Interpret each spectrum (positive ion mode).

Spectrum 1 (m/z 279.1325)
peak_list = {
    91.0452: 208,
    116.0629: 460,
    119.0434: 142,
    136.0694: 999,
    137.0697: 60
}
Tentative composition C14H19N2O4+. This scan alone may not settle the call. Some main peaks are unassigned, so the spectrum may be mixed. Retention 142 s.

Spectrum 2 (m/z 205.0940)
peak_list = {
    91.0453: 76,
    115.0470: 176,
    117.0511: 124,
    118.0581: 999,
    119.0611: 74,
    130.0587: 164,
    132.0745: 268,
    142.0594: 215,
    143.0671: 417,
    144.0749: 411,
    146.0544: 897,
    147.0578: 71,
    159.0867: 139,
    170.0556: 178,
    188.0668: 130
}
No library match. Formula: undetermined. Losses from the precursor: NH3 to 188.0668. Retention 166 s.

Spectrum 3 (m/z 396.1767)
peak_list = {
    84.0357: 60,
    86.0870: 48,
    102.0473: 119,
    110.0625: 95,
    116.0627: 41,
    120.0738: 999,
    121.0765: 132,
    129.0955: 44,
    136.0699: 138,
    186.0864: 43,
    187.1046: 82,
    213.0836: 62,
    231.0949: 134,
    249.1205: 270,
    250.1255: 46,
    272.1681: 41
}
Composition C18H26N3O7+; not identified further. This scan alone may not settle the call. Some main peaks are unassigned, so the spectrum may be mixed. Retention 193 s.

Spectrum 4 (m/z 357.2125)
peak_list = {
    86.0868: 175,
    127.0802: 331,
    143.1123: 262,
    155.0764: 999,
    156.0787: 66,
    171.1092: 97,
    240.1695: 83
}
Tentative composition C16H29N4O5+. This scan alone may not settle the call. Retention 183 s.

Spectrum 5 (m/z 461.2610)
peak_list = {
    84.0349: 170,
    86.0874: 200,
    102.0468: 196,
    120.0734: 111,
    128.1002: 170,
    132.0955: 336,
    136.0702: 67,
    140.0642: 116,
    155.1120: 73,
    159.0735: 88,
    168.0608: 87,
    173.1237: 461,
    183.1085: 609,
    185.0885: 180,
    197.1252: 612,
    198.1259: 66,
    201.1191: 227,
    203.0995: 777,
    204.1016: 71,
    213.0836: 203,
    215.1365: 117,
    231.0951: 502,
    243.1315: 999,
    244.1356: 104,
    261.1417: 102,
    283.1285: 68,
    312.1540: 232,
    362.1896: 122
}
Composition C20H37N4O8+; not identified further. This scan alone may not settle the call. Retention 212 s.

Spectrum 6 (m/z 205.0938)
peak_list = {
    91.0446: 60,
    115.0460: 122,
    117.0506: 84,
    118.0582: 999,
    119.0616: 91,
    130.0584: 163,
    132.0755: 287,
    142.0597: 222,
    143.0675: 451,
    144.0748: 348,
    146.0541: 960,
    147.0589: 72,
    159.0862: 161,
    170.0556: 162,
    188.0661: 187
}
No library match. Formula: undetermined. Losses from the precursor: H2O + NH3 to 170.0556. Retention 163 s.

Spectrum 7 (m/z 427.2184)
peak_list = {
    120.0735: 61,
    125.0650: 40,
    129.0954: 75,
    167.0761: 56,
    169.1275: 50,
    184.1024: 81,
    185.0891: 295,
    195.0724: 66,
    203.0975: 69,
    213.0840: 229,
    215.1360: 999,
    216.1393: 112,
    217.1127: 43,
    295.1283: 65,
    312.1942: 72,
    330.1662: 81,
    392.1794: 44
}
Tentative composition C19H31N4O7+. This scan alone may not settle the call. Some main peaks are unassigned, so the spectrum may be mixed. Retention 186 s.

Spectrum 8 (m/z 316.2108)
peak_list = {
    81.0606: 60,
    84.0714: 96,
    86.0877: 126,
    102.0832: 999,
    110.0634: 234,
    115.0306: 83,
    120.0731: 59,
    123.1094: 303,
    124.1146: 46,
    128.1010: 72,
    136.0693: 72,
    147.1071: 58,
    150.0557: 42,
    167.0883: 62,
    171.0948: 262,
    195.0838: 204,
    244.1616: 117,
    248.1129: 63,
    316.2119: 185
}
Tentative composition C16H30NO5+. This scan alone may not settle the call. Some main peaks are unassigned, so the spectrum may be mixed. Retention 214 s.

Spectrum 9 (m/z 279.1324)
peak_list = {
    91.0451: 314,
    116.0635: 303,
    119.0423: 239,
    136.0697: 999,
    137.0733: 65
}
Tentative composition C14H19N2O4+. This scan alone may not settle the call. Some main peaks are unassigned, so the spectrum may be mixed. Retention 143 s.

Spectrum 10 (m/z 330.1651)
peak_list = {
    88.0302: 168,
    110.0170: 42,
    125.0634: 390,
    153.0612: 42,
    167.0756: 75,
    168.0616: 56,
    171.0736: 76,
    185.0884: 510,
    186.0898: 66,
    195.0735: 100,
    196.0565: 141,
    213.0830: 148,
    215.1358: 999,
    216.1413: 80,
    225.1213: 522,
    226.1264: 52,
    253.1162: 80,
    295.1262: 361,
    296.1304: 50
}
Tentative composition C14H24N3O6+. This scan alone may not settle the call. Retention 104 s.

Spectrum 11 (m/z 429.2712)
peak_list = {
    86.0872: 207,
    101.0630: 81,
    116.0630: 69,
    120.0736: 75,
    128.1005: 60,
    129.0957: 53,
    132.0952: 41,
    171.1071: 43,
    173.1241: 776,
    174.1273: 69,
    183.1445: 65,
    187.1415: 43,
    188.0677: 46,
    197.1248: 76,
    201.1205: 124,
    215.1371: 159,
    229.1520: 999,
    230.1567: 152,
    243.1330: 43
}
Tentative composition C20H37N4O6+. Some main peaks are unassigned, so the spectrum may be mixed. Retention 227 s.

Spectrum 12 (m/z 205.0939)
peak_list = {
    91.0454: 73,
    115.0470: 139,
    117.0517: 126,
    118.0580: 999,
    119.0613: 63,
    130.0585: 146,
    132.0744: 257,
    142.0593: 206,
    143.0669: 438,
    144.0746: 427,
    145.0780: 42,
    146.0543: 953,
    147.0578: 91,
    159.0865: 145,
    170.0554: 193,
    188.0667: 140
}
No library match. Formula: undetermined. Losses from the precursor: NH3 to 188.0667. Retention 165 s.

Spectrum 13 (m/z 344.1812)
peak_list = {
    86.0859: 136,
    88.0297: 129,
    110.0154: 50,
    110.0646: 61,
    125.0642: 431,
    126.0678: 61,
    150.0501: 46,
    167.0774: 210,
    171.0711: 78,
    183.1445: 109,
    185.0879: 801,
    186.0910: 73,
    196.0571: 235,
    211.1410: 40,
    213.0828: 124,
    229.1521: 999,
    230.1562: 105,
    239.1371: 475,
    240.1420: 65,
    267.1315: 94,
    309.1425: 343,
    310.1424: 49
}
Composition C15H26N3O6+; not identified further. This scan alone may not settle the call. Retention 192 s.

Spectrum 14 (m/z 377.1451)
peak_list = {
    84.0356: 53,
    86.0885: 72,
    110.0648: 41,
    120.0740: 138,
    129.0949: 44,
    136.0693: 74,
    159.0866: 108,
    172.0821: 159,
    187.0837: 41,
    198.0628: 62,
    200.0783: 85,
    216.0729: 147,
    243.0849: (999, "C9H13N3O5+•"),
    244.0866: 158,
    359.1341: (81, "C17H19N4O5+"),
    360.1406: 42,
    377.1462: (322, "C17H21N4O6+ (precursor)")
}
[M+H]+ of C17H20N4O6; best candidate, uncertain: Riboflavin, Cc1cc2nc3c(=O)[nH]c(=O)nc-3n(CC(O)C(O)C(O)CO)c2cc1C. Likely class: Pteridines and derivatives. This scan alone may not settle the call. Retention 226 s.
Candidates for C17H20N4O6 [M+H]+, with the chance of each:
Riboflavin, Cc1cc2nc3c(=O)[nH]c(=O)nc-3n(CC(O)C(O)C(O)CO)c2cc1C 0.57
Cc1cc2nc3[nH]c(=O)n(CC(O)C(O)C(O)CO)c(=O)c3nc2cc1C 0.08
Cc1cc2nc(-c3nnco3)c(=O)n(CC(O)C(O)C(O)CO)c2cc1C 0.07
Cc1cccc2c1nc1c(=O)n(C)c(=O)nc-1n2CC(O)C(O)C(O)CO 0.06
not listed 0.22

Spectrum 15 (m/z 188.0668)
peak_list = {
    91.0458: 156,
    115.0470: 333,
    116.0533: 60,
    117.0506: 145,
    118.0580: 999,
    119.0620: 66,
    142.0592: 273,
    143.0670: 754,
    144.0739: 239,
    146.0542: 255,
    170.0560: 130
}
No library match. Formula: undetermined. Losses from the precursor: H2O to 170.0560. By mass alone: 170.0560 C6H8N3O3+. Retention 165 s.

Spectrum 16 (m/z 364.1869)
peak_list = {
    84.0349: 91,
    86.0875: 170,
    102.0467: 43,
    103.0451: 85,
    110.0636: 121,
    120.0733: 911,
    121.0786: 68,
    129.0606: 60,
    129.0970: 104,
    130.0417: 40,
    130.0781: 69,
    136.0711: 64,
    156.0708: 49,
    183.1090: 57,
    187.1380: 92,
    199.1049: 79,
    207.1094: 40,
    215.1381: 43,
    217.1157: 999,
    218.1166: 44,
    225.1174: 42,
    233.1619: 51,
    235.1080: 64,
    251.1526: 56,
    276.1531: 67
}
Tentative composition C18H26N3O5+. This ion alone may not settle the call. Some main peaks are unassigned, so the spectrum may be mixed. Retention 209 s.

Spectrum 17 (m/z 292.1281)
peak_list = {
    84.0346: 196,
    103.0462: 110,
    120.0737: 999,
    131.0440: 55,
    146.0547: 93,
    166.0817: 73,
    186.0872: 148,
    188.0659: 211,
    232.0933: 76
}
Tentative composition C14H18N3O4+. This scan alone may not settle the call. Some main peaks are unassigned, so the spectrum may be mixed. Retention 202 s.

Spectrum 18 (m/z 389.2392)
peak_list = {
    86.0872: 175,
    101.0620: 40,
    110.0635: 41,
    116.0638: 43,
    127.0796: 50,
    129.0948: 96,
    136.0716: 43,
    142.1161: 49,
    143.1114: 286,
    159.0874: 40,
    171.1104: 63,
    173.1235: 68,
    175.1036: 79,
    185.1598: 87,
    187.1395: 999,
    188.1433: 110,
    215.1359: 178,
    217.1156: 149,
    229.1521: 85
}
Composition C17H33N4O6+; not identified further. This scan alone may not settle the call. Some main peaks are unassigned, so the spectrum may be mixed. Retention 203 s.

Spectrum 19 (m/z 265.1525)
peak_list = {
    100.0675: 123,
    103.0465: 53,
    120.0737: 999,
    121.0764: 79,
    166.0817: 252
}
Tentative composition C14H21N2O3+. Some main peaks are unassigned, so the spectrum may be mixed. Retention 96 s.

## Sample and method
Sample origin: Kyphosus vaigiensis
Mass spectrometer: maXis
Preparation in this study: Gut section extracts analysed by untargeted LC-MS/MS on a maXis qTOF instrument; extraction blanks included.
Setting: farmed
Treatment: Gracilaria diet
Material: gut (foregut or midgut)
Title: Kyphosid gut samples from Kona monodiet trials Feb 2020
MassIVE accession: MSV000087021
